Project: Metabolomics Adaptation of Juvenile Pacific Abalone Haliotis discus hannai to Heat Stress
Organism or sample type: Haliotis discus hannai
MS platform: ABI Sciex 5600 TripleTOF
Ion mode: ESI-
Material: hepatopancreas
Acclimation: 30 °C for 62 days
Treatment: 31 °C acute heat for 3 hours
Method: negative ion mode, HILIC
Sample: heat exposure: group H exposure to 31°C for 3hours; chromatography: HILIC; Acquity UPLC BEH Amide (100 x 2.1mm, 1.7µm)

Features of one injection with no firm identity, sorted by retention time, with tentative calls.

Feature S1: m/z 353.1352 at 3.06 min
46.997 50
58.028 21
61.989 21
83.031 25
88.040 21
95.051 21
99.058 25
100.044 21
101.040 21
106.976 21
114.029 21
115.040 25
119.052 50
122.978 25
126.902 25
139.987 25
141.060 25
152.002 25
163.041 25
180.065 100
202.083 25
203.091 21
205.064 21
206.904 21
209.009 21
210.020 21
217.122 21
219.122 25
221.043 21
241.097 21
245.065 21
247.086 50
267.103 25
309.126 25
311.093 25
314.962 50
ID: Mass differences fit C3H6 to 311.093. Low-mass fragments fit 99.058 C4H7N2O-, 88.040 C3H6NO2-.

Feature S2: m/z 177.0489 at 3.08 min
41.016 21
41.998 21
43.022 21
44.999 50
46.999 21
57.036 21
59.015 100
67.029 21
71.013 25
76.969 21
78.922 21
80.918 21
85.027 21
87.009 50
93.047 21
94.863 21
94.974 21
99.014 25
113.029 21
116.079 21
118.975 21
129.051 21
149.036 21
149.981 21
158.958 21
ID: Not annotated.

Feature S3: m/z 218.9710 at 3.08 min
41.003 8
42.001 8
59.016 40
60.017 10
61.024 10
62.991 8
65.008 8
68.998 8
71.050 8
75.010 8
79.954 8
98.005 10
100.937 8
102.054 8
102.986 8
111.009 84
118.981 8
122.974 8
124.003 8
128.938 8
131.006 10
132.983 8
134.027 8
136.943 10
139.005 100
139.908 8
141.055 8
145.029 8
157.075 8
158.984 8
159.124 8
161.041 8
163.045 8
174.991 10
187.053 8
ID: Low-mass fragments fit 75.010 C2H3O3-, 41.003 C2HO-.
